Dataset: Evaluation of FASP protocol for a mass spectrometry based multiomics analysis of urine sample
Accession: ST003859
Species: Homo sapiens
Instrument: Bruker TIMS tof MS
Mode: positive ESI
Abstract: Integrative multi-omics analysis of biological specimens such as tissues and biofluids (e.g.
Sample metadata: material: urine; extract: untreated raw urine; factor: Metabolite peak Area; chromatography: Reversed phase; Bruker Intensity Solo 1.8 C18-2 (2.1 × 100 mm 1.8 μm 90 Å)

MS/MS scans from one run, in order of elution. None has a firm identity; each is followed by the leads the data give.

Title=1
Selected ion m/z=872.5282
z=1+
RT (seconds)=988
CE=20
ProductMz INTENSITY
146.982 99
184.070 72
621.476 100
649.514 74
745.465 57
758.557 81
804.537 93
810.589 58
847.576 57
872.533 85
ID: No formula scored well. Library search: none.

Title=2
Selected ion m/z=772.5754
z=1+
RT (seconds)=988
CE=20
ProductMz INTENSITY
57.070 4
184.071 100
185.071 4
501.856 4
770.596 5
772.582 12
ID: Ion formula probably C43H83NO8P+.
Fragment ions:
57.070 C4H9+
184.071 C5H15NO4P+
772.582 precursor

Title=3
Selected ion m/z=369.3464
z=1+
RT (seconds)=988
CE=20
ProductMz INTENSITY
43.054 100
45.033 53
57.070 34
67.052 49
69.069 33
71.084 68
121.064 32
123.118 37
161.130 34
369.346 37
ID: Ion formula probably C27H45+. This scan alone may not settle the call. (p = 0.78).
Fragment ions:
43.054 C3H7+
57.070 C4H9+
67.052 C5H7+
69.069 C5H9+
71.084 C5H11+
123.118 C9H15+
369.346 precursor

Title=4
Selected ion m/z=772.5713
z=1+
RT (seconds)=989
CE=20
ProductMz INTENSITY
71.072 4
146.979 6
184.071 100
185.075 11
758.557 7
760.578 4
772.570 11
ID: Ion formula probably C43H83NO8P+.
Fragment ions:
184.071 C5H15NO4P+
758.557 C42H81NO8P+ (CH2 lost)

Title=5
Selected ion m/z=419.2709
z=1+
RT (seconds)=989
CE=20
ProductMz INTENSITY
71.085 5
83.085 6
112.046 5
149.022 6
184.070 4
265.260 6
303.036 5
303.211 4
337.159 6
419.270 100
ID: Small ions: 83.085 C6H11+, 71.085 C5H11+. No formula scored well. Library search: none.

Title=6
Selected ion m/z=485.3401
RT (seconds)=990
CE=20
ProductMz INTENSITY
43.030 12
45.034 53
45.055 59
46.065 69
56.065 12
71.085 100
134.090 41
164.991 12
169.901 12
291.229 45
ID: Small ions: 71.085 C5H11+, 46.065 C2H8N+, 45.034 C2H5O+. No formula scored well. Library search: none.

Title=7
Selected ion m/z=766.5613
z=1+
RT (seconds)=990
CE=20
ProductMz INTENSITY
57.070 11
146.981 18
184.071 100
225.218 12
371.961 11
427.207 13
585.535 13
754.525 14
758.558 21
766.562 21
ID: Ion formula probably C44H81NO7P+. This scan alone may not settle the call. (p = 0.63).
Fragment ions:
57.070 C4H9+
184.071 C5H15NO4P+
225.218 C15H29O+
766.562 precursor

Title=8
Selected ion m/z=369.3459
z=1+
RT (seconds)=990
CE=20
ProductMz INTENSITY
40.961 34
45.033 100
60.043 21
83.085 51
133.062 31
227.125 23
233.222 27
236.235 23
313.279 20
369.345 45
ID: Ion formula probably C27H45+. This scan alone may not settle the call. Some main peaks are unassigned, so the spectrum may be mixed.

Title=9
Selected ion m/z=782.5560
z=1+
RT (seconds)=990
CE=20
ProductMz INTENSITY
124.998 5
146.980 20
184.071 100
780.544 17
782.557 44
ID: Ion formula probably C44H81NO8P+. Class: Glycerophospholipids. (p = 0.70).
Fragment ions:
124.998 C2H6O4P+
184.071 C5H15NO4P+
782.557 precursor

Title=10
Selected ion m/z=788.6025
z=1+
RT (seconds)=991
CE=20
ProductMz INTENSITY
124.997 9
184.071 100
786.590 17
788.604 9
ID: Composition C44H85NO8P+; not identified further. Class: Glycerophospholipids. The selected precursor is its M+2 isotope peak. (p = 0.92) The spectrum may be mixed.

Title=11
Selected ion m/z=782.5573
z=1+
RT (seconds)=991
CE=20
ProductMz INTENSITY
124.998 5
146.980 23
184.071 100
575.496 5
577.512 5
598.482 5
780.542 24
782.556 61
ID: Ion formula probably C44H81NO8P+. Class: Glycerophospholipids. (p = 0.70).
Fragment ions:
124.998 C2H6O4P+
184.071 C5H15NO4P+
782.556 precursor

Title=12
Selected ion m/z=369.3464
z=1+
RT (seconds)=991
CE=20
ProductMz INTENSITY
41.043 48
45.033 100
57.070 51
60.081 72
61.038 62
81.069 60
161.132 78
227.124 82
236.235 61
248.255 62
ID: Ion formula probably C27H45+. This scan alone may not settle the call. Some main peaks are unassigned, so the spectrum may be mixed.

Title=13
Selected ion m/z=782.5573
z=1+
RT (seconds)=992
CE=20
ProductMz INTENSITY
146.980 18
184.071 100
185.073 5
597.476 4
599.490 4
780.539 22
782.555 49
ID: Ion formula probably C44H81NO8P+. Class: Glycerophospholipids. (p = 0.70).
Fragment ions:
184.071 C5H15NO4P+

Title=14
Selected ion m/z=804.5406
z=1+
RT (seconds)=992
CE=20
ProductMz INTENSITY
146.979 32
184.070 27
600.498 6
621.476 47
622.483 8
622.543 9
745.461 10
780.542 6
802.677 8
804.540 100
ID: A weak lead: PC 38:7, C46H78NO8P, [M+H]+. This scan alone may not settle the call. (p = 0.66).
Fragment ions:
600.498 C38H66NO4+

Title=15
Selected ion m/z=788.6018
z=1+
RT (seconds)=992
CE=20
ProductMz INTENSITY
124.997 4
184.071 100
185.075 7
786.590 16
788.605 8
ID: Ion formula probably C44H85NO8P+. Class: Glycerophospholipids. The selected precursor is its M+2 isotope peak. (p = 0.85)

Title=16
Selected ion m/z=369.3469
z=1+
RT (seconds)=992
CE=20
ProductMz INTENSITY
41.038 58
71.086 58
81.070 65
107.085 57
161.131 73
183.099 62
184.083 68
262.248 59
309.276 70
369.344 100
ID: Small ions: 81.070 C6H9+, 71.086 C5H11+, 41.038 C3H5+. No formula scored well. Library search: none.

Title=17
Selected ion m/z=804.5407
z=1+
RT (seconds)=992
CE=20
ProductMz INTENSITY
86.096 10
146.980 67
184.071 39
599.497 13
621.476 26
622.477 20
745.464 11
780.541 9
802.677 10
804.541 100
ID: Ion formula probably C46H79NO8P+. This scan alone may not settle the call. (p = 0.68).
Fragment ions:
86.096 C5H12N+
184.071 C5H15NO4P+
804.541 precursor

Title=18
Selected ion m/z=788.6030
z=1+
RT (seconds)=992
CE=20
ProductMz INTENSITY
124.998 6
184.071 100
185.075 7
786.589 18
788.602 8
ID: Ion formula probably C44H85NO8P+. Class: Glycerophospholipids. The selected precursor is its M+2 isotope peak. (p = 0.85)

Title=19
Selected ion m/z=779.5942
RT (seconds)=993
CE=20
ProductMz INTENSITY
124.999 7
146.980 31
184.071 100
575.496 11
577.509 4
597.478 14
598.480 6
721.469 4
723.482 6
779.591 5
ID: Ion formula probably C43H85N2NaO6P+. This ion alone may not settle the call. (p = 0.83)

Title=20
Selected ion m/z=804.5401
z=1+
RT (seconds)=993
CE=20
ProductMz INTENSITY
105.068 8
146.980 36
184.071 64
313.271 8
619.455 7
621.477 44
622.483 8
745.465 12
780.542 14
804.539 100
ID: A weak lead: PC 38:7, C46H78NO8P, [M+H]+. This scan alone may not settle the call. (p = 0.67).
Fragment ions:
105.068 C8H9+
184.071 C5H15NO4P+
313.271 C19H37O3+

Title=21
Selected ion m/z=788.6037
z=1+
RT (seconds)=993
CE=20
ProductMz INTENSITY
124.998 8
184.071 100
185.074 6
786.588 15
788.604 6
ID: Ion formula probably C44H85NO8P+. Class: Glycerophospholipids. The selected precursor is its M+2 isotope peak. (p = 0.85)

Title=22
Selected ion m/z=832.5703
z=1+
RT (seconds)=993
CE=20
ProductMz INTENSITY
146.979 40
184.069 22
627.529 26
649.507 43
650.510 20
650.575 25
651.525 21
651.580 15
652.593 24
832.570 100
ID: A weak lead: PC 38:4, C46H84NO8P, [M+Na]+. This ion alone may not settle the call. (p = 0.61)

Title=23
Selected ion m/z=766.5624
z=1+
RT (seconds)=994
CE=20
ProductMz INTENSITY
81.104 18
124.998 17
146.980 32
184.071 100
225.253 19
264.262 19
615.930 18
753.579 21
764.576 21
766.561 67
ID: Ion formula probably C44H81NO7P+. This scan alone may not settle the call.

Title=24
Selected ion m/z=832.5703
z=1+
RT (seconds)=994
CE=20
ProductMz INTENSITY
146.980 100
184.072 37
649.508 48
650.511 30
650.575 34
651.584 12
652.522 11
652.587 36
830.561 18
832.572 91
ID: Probably PC 38:4, C46H84NO8P, as [M+Na]+. This ion alone may not settle the call. (p = 0.83).
Fragment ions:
146.980 C2H5NaO4P+
832.572 precursor

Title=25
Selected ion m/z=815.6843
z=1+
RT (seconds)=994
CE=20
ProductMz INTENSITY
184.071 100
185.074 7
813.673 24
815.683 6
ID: Probably SM 42:2;O2, C47H93N2O6P, as [M+H]+. The selected precursor is its M+2 isotope peak. (p = 0.78)

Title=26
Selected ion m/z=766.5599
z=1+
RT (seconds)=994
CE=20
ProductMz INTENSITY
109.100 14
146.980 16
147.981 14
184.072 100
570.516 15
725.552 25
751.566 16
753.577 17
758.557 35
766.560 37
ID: Ion formula probably C44H81NO7P+. This scan alone may not settle the call. (p = 0.70).
Fragment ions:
109.100 C8H13+
184.072 C5H15NO4P+
725.552 C42H78O7P+ (C2H3N lost)

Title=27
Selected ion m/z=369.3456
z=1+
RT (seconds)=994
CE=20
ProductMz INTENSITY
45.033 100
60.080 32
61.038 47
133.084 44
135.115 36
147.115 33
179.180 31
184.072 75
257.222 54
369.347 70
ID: Small ions: 60.080 C3H10N+, 45.033 C2H5O+. No formula scored well. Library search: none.

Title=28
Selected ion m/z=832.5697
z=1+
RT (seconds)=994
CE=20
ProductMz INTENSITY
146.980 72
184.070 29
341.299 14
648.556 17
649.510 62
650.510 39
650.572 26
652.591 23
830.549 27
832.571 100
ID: Probably PC 38:4, C46H84NO8P, as [M+Na]+. This ion alone may not settle the call. (p = 0.78).
Fragment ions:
146.980 C2H5NaO4P+
832.571 precursor

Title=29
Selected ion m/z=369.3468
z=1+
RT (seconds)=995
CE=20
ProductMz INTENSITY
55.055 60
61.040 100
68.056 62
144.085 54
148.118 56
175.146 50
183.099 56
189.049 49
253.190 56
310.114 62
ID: Small ions: 55.055 C4H7+. No formula scored well. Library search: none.

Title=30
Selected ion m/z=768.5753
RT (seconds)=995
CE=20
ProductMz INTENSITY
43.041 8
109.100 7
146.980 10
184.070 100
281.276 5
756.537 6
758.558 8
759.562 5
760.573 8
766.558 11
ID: Ion formula probably C44H81NO7P+. The selected precursor is its M+2 isotope peak. (p = 0.59) The spectrum may be mixed.

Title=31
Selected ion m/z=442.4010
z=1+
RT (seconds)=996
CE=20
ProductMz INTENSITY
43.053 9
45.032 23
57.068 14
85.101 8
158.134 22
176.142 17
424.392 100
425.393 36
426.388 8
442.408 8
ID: Mass differences fit H2O to 424.392. Small ions: 85.101 C6H13+, 57.068 C4H9+, 45.032 C2H5O+, 43.053 C3H7+. No formula scored well. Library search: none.

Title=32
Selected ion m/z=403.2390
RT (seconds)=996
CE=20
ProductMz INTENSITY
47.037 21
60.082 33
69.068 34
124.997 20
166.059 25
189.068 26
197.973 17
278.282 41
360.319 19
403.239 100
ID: Small ions: 69.068 C5H9+, 60.082 C3H10N+. No formula scored well. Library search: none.

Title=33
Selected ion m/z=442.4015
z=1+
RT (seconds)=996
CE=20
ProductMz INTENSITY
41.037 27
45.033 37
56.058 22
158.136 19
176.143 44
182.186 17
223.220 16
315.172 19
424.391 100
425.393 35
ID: Ion formula probably C30H52NO+. Some main peaks are unassigned, so the spectrum may be mixed.

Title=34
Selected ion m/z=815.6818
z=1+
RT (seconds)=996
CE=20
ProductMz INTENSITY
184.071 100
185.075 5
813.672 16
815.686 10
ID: Probably SM 42:2;O2, C47H93N2O6P, as [M+H]+. The selected precursor is its M+2 isotope peak. (p = 0.74)
